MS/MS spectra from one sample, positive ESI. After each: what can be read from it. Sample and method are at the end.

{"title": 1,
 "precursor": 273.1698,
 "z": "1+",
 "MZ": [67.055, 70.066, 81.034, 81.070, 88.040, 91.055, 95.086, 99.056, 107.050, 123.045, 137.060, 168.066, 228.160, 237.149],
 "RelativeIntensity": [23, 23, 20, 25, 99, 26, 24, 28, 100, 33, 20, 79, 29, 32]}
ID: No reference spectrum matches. No formula scored well. Mass differences fit 2 H2O to 237.149. Low-mass fragments fit 99.056 C4H7N2O+, 95.086 C7H11+, 81.070 C6H9+, 81.034 C5H5O+, 70.066 C4H8N+, 67.055 C5H7+. Possible markers: 70.066 (proline immonium). tR 322 s.

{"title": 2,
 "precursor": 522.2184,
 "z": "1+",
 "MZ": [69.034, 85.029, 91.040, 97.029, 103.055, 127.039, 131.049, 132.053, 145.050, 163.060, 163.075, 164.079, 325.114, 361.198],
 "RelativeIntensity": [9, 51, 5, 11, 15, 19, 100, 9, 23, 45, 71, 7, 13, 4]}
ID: Tentatively COc1cc(C=CCO)ccc1OC1OC(COC2OC(CO)C(O)C(O)C2O)C(O)C(O)C1O or a related isomer (C22H32O13, [M+NH4]+). tR 321 s.
Fragment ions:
  69.034 C4H5O+
  85.029 C4H5O2+
  91.040 C3H7O3+
  97.029 C5H5O2+
  103.055 C8H7+
  127.039 C6H7O3+
  131.049 C9H7O+
  145.050 C6H9O4+
  163.060 C6H11O5+
  163.075 C10H11O2+
  325.114 C12H21O10+

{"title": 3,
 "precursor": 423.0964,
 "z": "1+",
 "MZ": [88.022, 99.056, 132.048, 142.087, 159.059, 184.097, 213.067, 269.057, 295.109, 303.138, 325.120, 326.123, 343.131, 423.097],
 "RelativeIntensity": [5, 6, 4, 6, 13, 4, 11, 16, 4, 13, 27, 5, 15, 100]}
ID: Likely S-acetylphosphopantotheine, CC(=O)SCCNC(=O)CCNC(=O)C(O)C(C)(C)COP(=O)(O)O (C13H25N2O8PS, [M+Na]+). tR 324 s.
Ranked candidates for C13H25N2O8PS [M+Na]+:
  0.71 S-acetylphosphopantotheine, CC(=O)SCCNC(=O)CCNC(=O)C(O)C(C)(C)COP(=O)(O)O
  0.29 something else
Fragment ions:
  88.022 C3H6NS+
  99.056 C4H7N2O+
  132.048 C5H10NOS+
  142.087 C7H12NO2+
  159.059 C6H11N2OS+
  184.097 C9H14NO3+
  269.057 C9H14N2NaO4S+
  295.109 C12H20N2NaO3S+
  325.120 C13H22N2NaO4S+ loss of H3PO4
  343.131 C13H24N2NaO5S+ loss of HPO3
  423.097 C13H25N2NaO8PS+ (precursor)

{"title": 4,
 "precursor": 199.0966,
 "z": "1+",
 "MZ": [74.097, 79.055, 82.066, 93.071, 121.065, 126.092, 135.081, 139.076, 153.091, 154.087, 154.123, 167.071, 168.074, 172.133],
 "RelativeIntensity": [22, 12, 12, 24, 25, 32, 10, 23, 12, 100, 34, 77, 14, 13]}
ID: Likely formula C10H14O4 ([M+H]+, ion C10H15O4+). Some main peaks are unassigned, so the spectrum may be mixed. tR 323 s.

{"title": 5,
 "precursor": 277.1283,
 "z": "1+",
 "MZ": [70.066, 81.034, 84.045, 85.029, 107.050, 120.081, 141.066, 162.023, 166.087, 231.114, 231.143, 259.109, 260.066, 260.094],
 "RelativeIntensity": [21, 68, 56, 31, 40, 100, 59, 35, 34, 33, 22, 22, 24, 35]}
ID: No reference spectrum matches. No formula scored well. Low-mass fragments fit 141.066 C6H9N2O2+, 120.081 C8H10N+, 85.029 C4H5O2+, 84.045 C4H6NO+, 81.034 C5H5O+, 70.066 C4H8N+. Possible markers: 120.081 (phenylalanine immonium), 84.045 (glutamate or glutamine fragment), 70.066 (proline immonium). tR 323 s.

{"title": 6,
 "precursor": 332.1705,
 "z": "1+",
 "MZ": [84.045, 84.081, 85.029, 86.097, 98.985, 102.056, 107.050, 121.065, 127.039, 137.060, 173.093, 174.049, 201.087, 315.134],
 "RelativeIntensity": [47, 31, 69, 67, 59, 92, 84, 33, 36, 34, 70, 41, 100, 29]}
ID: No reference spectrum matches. No formula scored well. Low-mass fragments fit 173.093 C7H13N2O3+, 127.039 C6H7O3+, 121.065 C8H9O+, 107.050 C7H7O+, 102.056 C4H8NO2+, 86.097 C5H12N+, 85.029 C4H5O2+, 84.081 C5H10N+, 84.045 C4H6NO+. Possible markers: 86.097 (leucine or isoleucine immonium), 84.081 (lysine or pipecolate immonium), 84.045 (glutamate or glutamine fragment). tR 322 s.

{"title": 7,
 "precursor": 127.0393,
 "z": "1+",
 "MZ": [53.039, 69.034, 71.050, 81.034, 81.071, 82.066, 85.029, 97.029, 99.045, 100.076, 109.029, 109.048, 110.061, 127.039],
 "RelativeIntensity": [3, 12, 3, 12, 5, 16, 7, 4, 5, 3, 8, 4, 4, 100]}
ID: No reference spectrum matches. No formula scored well. Mass differences fit H2O to 109.029, CO to 99.045, C2H2O to 85.029, CH2O2 to 81.034. Low-mass fragments fit 109.029 C6H5O2+, 99.045 C5H7O2+, 97.029 C5H5O2+, 85.029 C4H5O2+, 81.034 C5H5O+, 69.034 C4H5O+. tR 323 s.

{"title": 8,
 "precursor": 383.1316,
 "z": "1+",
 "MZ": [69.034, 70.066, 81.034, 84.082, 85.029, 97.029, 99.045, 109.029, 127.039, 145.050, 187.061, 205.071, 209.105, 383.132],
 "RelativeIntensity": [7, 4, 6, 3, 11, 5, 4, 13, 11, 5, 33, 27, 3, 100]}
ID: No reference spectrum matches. No formula scored well. Low-mass fragments fit 127.039 C6H7O3+, 109.029 C6H5O2+, 99.045 C5H7O2+, 97.029 C5H5O2+, 85.029 C4H5O2+, 84.082 C5H10N+, 81.034 C5H5O+. tR 324 s.

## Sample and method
Organism: Cyrtopodium glutiniferum
Mass spectrometer: Q Exactive Plus
Preparation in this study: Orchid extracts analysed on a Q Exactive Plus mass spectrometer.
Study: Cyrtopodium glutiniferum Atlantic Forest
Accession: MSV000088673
